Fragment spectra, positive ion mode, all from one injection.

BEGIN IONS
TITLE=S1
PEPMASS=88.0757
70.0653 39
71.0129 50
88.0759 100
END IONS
C4H10NO+; most likely C4H9NO as [M+H]+. No structure assigned. The spectrum may be mixed. Eluted at 10.3 min. CE 53.

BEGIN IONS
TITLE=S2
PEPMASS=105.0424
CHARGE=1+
59.0690 9
64.0160 100 C2H3NNa+ (C2H3N lost)
END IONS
Ion formula probably C4H6N2Na+. (p = 0.65). Eluted at 10.4 min. CE 53.

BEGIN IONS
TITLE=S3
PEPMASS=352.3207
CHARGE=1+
55.0546 11 C4H7+
57.0578 6
67.0545 26 C5H7+
69.0701 6 C5H9+
70.0653 10 C4H8N+
72.0810 99 C4H10N+
79.0546 9 C6H7+
81.0700 18 C6H9+
90.0914 24 C4H12NO+
93.0699 5 C7H9+
95.0859 10 C7H11+
147.1838 5
352.3213 100 C22H42NO2+ precursor
END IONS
[M+H]+ of C22H41NO2; a weak lead is 2-(dimethylamino)ethyl (9Z,12Z)-octadeca-9,12-dienoate, CCCCCC=CCC=CCCCCCCCC(=O)OCCN(C)C or something close to it. Likely class: Fatty Acyls. (p = 0.56). Eluted at 10.4 min. CE 53.
Possible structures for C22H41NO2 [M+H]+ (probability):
  2-(dimethylamino)ethyl (9Z,12Z)-octadeca-9,12-dienoate, CCCCCC=CCC=CCCCCCCCC(=O)OCCN(C)C, p=56%
  N-(1-hydroxybutan-2-yl)octadeca-9,12-dienamide, CCCCCC=CCC=CCCCCCCCC(=O)NC(CC)CO, p=5%
  something else, p=39%

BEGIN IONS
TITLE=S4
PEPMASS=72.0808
55.0546 3 C4H7+ (NH3 lost)
56.0497 4 C3H6N+ (CH4 lost)
57.0577 14
62.6309 2
63.3615 2
70.0653 7
70.4871 2
72.0809 100 C4H10N+ precursor
END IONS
Composition C4H10N+; not identified further. (p = 1.00). Eluted at 10.3 min. CE 53.

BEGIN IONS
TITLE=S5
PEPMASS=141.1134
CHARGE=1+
58.0290 2
58.0655 8 C3H8N+ (C3H5N3 lost)
71.0606 5 C3H7N2+ (C3H6N2 lost)
85.0761 29 C4H9N2+ (C2H4N2 lost)
98.0714 12 C4H8N3+ (C2H5N lost)
100.0758 23
112.0870 45 C5H10N3+ (CH3N lost)
141.1136 100 C6H13N4+ precursor
END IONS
Likely Methenamine, C1N2CN3CN1CN(C2)C3 (C6H12N4, [M+H]+). (p = 0.88). Eluted at 10.4 min. CE 53.
Possible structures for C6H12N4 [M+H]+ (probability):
  Methenamine, C1N2CN3CN1CN(C2)C3, p=88%
  something else, p=12%

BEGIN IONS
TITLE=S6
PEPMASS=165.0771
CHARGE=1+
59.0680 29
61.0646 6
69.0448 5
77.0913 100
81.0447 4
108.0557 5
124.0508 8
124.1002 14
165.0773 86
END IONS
C7H9N4O+; most likely C7H8N4O as [M+H]+. No structure assigned. Some main peaks are unassigned, so the spectrum may be mixed. Eluted at 10.4 min. CE 53.

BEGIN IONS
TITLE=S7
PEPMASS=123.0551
58.0646 6
68.0497 8 C4H6N+ (C2HNO lost)
75.0757 15
76.0819 13
76.0879 17
76.0946 6
78.0338 9 C5H4N+ (CH3NO lost)
80.0495 21 C5H6N+ (HNCO lost)
95.0605 18 C5H7N2+ (CO lost)
96.0443 8 C5H6NO+ (HCN lost)
123.0555 100 C6H7N2O+ precursor
END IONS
C6H7N2O+; most likely C6H6N2O as [M+H]+. No structure assigned. Likely class: Pyridines and derivatives. (p = 0.89) The spectrum may be mixed. Eluted at 10.3 min. CE 53.
Possible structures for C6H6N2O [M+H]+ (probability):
  Nicotinamide, NC(=O)c1cccnc1, p=25%
  Isonicotinamide, NC(=O)c1ccncc1, p=10%
  something else, p=65%

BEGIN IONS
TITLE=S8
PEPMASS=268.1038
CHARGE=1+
95.0246 4 C4H3N2O+
119.0354 15 C5H3N4+
136.0619 100 C5H6N5+ protonated adenine
137.0459 9 C5H5N4O+
268.1047 13 C10H14N5O4+ precursor
END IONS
Likely Adenosine, Nc1ncnc2c1ncn2C1OC(CO)C(O)C1O (C10H13N5O4, [M+H]+). Likely class: Purine nucleosides. (p = 0.84). Eluted at 10.4 min. CE 53.
Possible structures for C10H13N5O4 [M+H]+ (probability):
  Adenosine, Nc1ncnc2c1ncn2C1OC(CO)C(O)C1O, p=84%
  something else, p=16%

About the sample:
Acquired on: Thermo Q Exactive Orbitrap
Sample metadata: run type: blank
Title: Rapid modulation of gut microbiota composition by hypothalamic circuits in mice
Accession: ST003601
